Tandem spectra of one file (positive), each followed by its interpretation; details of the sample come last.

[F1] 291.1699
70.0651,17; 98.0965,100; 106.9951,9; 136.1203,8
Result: Peaks explained: 98.0965 C6H12N+, 70.0651 C4H8N+. Likely ethyl piperidinoacetylaminobenzoate, CCOC(=O)c1ccc(NC(=O)CN2CCCCC2)cc1 (C16H22N2O3, [M+H]+). (p = 0.79). Retention time: 0.1 min. Collision energy 50.
Structure candidates for C16H22N2O3 [M+H]+, most likely first: 79% ethyl piperidinoacetylaminobenzoate, CCOC(=O)c1ccc(NC(=O)CN2CCCCC2)cc1 | 21% not listed

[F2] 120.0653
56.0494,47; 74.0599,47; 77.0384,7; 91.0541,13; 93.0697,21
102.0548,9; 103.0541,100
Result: Fragments: 74.0599 C3H8NO+, 56.0494 C3H6N+. The ion is C4H10NO3+. Retention time: 0.1 min. Collision energy 50.

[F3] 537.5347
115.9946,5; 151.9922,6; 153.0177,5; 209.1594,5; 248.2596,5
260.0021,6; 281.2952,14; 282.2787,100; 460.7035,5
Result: Tentative composition C34H69N2O2+. (p = 0.88). Retention time: 0.1 min. Collision energy 50.
Structure candidates for C34H68N2O2 [M+H]+, most likely first: 46% N-[2-(hexadecanoylamino)ethyl]hexadecanamide, CCCCCCCCCCCCCCCC(=O)NCCNC(=O)CCCCCCCCCCCCCCC | 5% 2-hexyl-N-[2-(2-hexyldecanoylamino)ethyl]decanamide, CCCCCCCCC(CCCCCC)C(=O)NCCNC(=O)C(CCCCCC)CCCCCCCC | 49% not listed

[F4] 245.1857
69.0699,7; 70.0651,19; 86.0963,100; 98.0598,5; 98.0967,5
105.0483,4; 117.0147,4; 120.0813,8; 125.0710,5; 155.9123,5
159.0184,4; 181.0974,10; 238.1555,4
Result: Assigned ions: 120.0813 C8H10N+, 98.0967 C6H12N+, 98.0598 C5H8NO+, 86.0963 C5H12N+, 70.0651 C4H8N+, 69.0699 C5H9+. Tentatively H-Leu-Ile-OH, CCC(C)C(NC(=O)C(N)CC(C)C)C(=O)O or a related isomer (C12H24N2O3, [M+H]+). Likely class: Carboxylic acids and derivatives. (p = 0.56). Retention time: 0.0 min. Collision energy 50.

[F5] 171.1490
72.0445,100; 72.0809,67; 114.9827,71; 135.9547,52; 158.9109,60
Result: Ion C9H19N2O+, likely [M+H]+ of C9H18N2O; structure open. Some main peaks are unassigned, so the spectrum may be mixed. Retention time: 0.1 min. Collision energy 50.

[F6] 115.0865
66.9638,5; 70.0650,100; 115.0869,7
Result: Ion C5H11N2O+, likely [M+H]+ of C5H10N2O; structure open. (p = 0.83). Retention time: 0.2 min. Collision energy 50.
Structure candidates for C5H10N2O [M+H]+, most likely first: 30% prolinamide, NC(=O)C1CCCN1 | 4% 3-aminopiperidin-2-one, NC1CCCNC1=O | 66% not listed

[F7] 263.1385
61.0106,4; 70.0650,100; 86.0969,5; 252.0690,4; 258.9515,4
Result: Ion C14H19N2O3+, likely [M+H]+ of C14H18N2O3; structure open. A better scan would help confirm this. (p = 0.81). Retention time: 0.1 min. Collision energy 50.
Structure candidates for C14H18N2O3 [M+H]+, most likely first: 10% Prolylyphenylalanine, O=C(O)C(Cc1ccccc1)NC(=O)C1CCCN1 | 90% not listed

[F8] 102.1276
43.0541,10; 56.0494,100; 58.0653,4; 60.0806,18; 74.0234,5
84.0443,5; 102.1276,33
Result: Main product ions: 60.0806 C3H10N+, 58.0653 C3H8N+, 43.0541 C3H7+. Ion C6H16N+, likely [M+H]+ of C6H15N; structure open. The spectrum may be mixed. Retention time: 0.1 min. Collision energy 50.

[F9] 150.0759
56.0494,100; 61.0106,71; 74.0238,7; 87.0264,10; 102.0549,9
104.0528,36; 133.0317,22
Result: Assigned ions: 102.0549 C4H8NO2+, 74.0238 C2H4NO2+, 56.0494 C3H6N+. Ion C5H12NO4+, likely [M+H]+ of C5H11NO4; structure open. Some main peaks are unassigned, so the spectrum may be mixed. The spectrum may be mixed. Retention time: 0.1 min. Collision energy 50.

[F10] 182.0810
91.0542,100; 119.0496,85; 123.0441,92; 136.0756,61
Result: Assigned ions: 123.0441 C7H7O2+, 91.0542 C7H7+. Tentatively Tyrosine, NC(Cc1ccc(O)cc1)C(=O)O or a related isomer (C9H11NO3, [M+H]+). Likely class: Carboxylic acids and derivatives. (p = 0.64). Retention time: 0.2 min. Collision energy 50.
Structure candidates for C9H11NO3 [M+H]+, most likely first: 48% Tyrosine, NC(Cc1ccc(O)cc1)C(=O)O | 5% o-Tyrosine, NC(Cc1ccccc1O)C(=O)O | 4% 3-Hydroxyphenylalanine, NC(Cc1cccc(O)c1)C(=O)O | 43% not listed

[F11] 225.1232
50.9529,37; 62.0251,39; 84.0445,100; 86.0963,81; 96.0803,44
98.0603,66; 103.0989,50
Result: Tentative composition C11H17N2O3+. (p = 0.84). Retention time: 0.1 min. Collision energy 50.
Structure candidates, most likely first: 5% Pyroglutamylleucine, CC(C)CC(NC(=O)C1CCC(=O)N1)C(=O)O as [M+H-H2O]+ | 5% CC(C)CC1NC(=O)C2CC(=O)CN2C1=O as [M+H]+ (in silico) | 4% CC1=C(C)N(C2CCC(=O)NC2=O)CCO1 as [M+H]+ | 86% not listed

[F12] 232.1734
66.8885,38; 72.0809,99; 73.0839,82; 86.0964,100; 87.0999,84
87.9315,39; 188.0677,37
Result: The ion is C11H23N2O3+. What was isolated is the M+1 isotope of that ion. Retention time: 0.1 min. Collision energy 50.

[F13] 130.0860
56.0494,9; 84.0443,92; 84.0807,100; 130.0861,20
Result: Tentatively Pipecolic acid, O=C(O)C1CCCCN1 (C6H11NO2, [M+H]+). Likely class: Carboxylic acids and derivatives. (p = 0.70) The spectrum may be mixed. Retention time: 0.0 min. Collision energy 50.
Structure candidates for C6H11NO2 [M+H]+, most likely first: 70% Pipecolic acid, O=C(O)C1CCCCN1 | 30% not listed

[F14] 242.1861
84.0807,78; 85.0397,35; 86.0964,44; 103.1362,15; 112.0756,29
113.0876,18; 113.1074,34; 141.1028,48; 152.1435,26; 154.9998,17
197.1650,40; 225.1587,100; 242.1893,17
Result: Ion C12H24N3O2+, likely [M+H]+ of C12H23N3O2; structure open. (p = 0.74). Retention time: 0.1 min. Collision energy 50.
Structure candidates for C12H23N3O2 [M+H]+, most likely first: 34% 3-(4-aminobutyl)-6-(2-methylpropyl)piperazine-2,5-dione, CC(C)CC1NC(=O)C(CCCCN)NC1=O | 12% 3-(4-aminobutyl)-6-[(2S)-butan-2-yl]piperazine-2,5-dione, CCC(C)C1NC(=O)C(CCCCN)NC1=O (in silico) | 54% not listed

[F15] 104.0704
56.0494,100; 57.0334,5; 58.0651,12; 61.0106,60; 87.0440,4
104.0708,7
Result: Fragments: 58.0651 C3H8N+, 57.0334 C3H5O+, 56.0494 C3H6N+. Ion C4H10NO2+, likely [M+H]+ of C4H9NO2; structure open. (p = 0.86). Retention time: 0.0 min. Collision energy 50.
Structure candidates for C4H9NO2 [M+H]+, most likely first: 11% (3-aminooxetan-3-yl)methanol, NC1(CO)COC1 | 89% not listed

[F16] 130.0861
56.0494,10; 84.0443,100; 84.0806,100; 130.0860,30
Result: Tentatively Pipecolic acid, O=C(O)C1CCCCN1 (C6H11NO2, [M+H]+). Likely class: Carboxylic acids and derivatives. (p = 0.70) The spectrum may be mixed. Retention time: 0.1 min. Collision energy 50.
Structure candidates for C6H11NO2 [M+H]+, most likely first: 70% Pipecolic acid, O=C(O)C1CCCCN1 | 30% not listed

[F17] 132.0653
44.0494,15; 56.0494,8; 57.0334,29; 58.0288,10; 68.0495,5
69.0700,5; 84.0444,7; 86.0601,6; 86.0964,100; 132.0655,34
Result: The ion is C5H10NO3+. Some main peaks are unassigned, so the spectrum may be mixed. The spectrum may be mixed. Retention time: 0.0 min. Collision energy 50.

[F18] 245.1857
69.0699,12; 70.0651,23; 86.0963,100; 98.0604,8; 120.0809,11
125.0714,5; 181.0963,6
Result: Fragments: 86.0963 C5H12N+, 70.0651 C4H8N+, 69.0699 C5H9+. Tentatively H-Leu-Ile-OH, CCC(C)C(NC(=O)C(N)CC(C)C)C(=O)O or a related isomer (C12H24N2O3, [M+H]+). (p = 0.57). Retention time: 0.1 min. Collision energy 50.

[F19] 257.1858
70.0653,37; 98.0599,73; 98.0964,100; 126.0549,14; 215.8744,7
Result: Main product ions: 98.0964 C6H12N+, 98.0599 C5H8NO+, 70.0653 C4H8N+. Tentative composition C13H25N2O3+. (p = 0.83) The spectrum may be mixed. Retention time: 0.1 min. Collision energy 50.

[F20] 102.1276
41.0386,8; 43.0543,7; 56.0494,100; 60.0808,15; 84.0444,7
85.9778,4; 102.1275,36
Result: Ion C6H16N+, likely [M+H]+ of C6H15N; structure open. The spectrum may be mixed. Retention time: 0.1 min. Collision energy 50.

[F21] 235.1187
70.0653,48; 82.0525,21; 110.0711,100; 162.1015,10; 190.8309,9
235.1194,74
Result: Main product ions: 110.0711 C5H8N3+, 70.0653 C4H8N+. Likely Cyclo(his-pro), O=C1C(Cc2cnc[nH]2)N=C(O)C2CCCN12 (C11H14N4O2, [M+H]+). Likely class: Carboxylic acids and derivatives. (p = 0.85). Retention time: 0.1 min. Collision energy 50.
Structure candidates for C11H14N4O2 [M+H]+, most likely first: 85% Cyclo(his-pro), O=C1C(Cc2cnc[nH]2)N=C(O)C2CCCN12 | 15% not listed

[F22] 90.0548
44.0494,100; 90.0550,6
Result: Tentatively Alanine, CC(N)C(=O)O (C3H7NO2, [M+H]+). (p = 0.51). Retention time: 0.1 min. Collision energy 50.
Structure candidates for C3H7NO2 [M+H]+, most likely first: 51% Alanine, CC(N)C(=O)O | 13% Sarcosine, CNCC(=O)O | 36% not listed

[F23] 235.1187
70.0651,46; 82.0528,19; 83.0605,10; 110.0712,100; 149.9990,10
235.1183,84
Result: Peaks explained: 110.0712 C5H8N3+, 83.0605 C4H7N2+, 70.0651 C4H8N+. Likely Cyclo(his-pro), O=C1C(Cc2cnc[nH]2)N=C(O)C2CCCN12 (C11H14N4O2, [M+H]+). Likely class: Carboxylic acids and derivatives. (p = 0.85). Retention time: 0.1 min. Collision energy 50.
Structure candidates for C11H14N4O2 [M+H]+, most likely first: 85% Cyclo(his-pro), O=C1C(Cc2cnc[nH]2)N=C(O)C2CCCN12 | 15% not listed

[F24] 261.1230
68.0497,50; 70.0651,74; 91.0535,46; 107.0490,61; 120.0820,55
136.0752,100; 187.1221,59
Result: [M+H]+ of C14H16N2O3; probably cyclo(tyrosyl-prolyl), O=C1NC(Cc2ccc(O)cc2)C(=O)N2CCCC12 or a near isomer. (p = 0.89). Retention time: 0.1 min. Collision energy 50.
Structure candidates for C14H16N2O3 [M+H]+, most likely first: 44% cyclo(tyrosyl-prolyl), O=C1NC(Cc2ccc(O)cc2)C(=O)N2CCCC12 | 56% not listed

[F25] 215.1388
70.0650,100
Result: [M+H]+ of C10H18N2O3; probably H-Pro-Val-OH, CC(C)C(NC(=O)C1CCCN1)C(=O)O or a near isomer. (p = 0.78). Retention time: 0.1 min. Collision energy 50.
Structure candidates for C10H18N2O3 [M+H]+, most likely first: 78% H-Pro-Val-OH, CC(C)C(NC(=O)C1CCCN1)C(=O)O | 22% not listed

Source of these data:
Organism or sample type: Escherichia coli
MS platform: Thermo Orbitrap Exploris 240
Material: culture supernatant
Dose: 4x MIC
Strain: clinical isolate
Time: 2 h
Dataset: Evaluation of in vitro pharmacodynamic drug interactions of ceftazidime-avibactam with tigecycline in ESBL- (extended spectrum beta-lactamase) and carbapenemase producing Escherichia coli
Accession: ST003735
